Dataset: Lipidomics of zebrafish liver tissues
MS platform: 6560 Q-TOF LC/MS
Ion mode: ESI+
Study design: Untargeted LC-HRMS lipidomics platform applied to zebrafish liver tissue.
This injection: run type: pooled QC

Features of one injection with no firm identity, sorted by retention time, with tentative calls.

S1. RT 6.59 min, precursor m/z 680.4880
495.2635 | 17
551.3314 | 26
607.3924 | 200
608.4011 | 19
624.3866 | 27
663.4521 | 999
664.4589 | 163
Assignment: Likely Tris(2,4-di-tert-butylphenyl)phosphate, CC(C)(C)c1ccc(OP(=O)(Oc2ccc(C(C)(C)C)cc2C(C)(C)C)Oc2ccc(C(C)(C)C)cc2C(C)(C)C)c(C(C)(C)C)c1 (C42H63O4P, [M+NH4]+). Likely class: Organic phosphoric acids and derivatives. This scan alone may not settle the call.
Structure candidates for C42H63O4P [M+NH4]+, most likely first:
  Tris(2,4-di-tert-butylphenyl)phosphate, CC(C)(C)c1ccc(OP(=O)(Oc2ccc(C(C)(C)C)cc2C(C)(C)C)Oc2ccc(C(C)(C)C)cc2C(C)(C)C)c(C(C)(C)C)c1, p=0.75
  something else, p=0.25

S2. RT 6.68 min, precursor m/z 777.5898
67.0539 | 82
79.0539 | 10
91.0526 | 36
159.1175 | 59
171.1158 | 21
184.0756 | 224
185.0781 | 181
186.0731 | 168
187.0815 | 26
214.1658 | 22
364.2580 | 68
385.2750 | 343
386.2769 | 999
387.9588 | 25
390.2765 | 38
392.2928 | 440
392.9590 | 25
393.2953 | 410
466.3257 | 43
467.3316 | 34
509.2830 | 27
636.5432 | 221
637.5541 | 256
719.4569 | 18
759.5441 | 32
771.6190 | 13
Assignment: Low-mass fragments fit 159.1175 C12H15+, 67.0539 C5H7+.

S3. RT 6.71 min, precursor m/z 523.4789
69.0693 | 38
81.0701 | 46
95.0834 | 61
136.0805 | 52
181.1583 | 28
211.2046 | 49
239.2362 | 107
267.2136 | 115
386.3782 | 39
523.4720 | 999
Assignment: Tentative composition C33H63O4+. This scan alone may not settle the call.

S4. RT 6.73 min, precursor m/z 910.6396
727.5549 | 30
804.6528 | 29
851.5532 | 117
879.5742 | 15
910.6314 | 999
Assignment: Tentatively the lipid PC 46:10 (C54H89NO8P, [M]+).

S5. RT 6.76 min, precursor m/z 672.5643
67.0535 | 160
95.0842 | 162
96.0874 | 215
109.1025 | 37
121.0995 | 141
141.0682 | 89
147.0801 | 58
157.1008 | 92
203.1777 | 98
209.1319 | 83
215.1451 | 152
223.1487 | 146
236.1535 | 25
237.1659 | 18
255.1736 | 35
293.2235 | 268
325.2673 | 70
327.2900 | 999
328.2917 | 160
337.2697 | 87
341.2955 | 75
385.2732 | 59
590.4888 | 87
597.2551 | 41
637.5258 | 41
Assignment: Tentative composition C42H74NO5+.

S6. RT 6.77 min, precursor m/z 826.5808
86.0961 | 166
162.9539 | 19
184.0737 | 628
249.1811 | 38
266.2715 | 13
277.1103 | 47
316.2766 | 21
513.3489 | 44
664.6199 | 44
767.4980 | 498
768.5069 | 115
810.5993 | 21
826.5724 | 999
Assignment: Neutral losses: C3H9N to 767.4980. Low-mass fragments fit 86.0961 C5H12N+.

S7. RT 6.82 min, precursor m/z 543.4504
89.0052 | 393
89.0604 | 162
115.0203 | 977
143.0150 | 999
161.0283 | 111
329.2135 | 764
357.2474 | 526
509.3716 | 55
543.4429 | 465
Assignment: Fragments: 143.0150 C6H7O2S+, 115.0203 C5H7OS+. Tentatively dodecyl 3-(3-oxo-3-tetradecoxypropyl)sulfanylpropanoate, CCCCCCCCCCCCCCOC(=O)CCSCCC(=O)OCCCCCCCCCCCC or a related isomer (C32H62O4S, [M+H]+). Likely class: Carboxylic acids and derivatives.
Structure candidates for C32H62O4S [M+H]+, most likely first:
  dodecyl 3-(3-oxo-3-tetradecoxypropyl)sulfanylpropanoate, CCCCCCCCCCCCCCOC(=O)CCSCCC(=O)OCCCCCCCCCCCC, p=0.69
  something else, p=0.31

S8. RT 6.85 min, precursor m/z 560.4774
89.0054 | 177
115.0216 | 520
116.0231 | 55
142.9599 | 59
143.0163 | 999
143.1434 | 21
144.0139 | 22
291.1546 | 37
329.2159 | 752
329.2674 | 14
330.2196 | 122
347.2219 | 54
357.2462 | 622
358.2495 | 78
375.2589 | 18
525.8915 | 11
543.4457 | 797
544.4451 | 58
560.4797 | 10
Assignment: Fragment formulas: 543.4457 C32H63O4S+, 143.0163 C6H7O2S+. Tentatively dodecyl 3-(3-oxo-3-tetradecoxypropyl)sulfanylpropanoate, CCCCCCCCCCCCCCOC(=O)CCSCCC(=O)OCCCCCCCCCCCC or a related isomer (C32H62O4S, [M+NH4]+). Likely class: Carboxylic acids and derivatives.
Structure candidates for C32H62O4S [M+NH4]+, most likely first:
  dodecyl 3-(3-oxo-3-tetradecoxypropyl)sulfanylpropanoate, CCCCCCCCCCCCCCOC(=O)CCSCCC(=O)OCCCCCCCCCCCC, p=0.66
  tridecyl 3-(3-oxo-3-tridecoxypropyl)sulfanylpropanoate, CCCCCCCCCCCCCOC(=O)CCSCCC(=O)OCCCCCCCCCCCCC, p=0.03
  something else, p=0.31
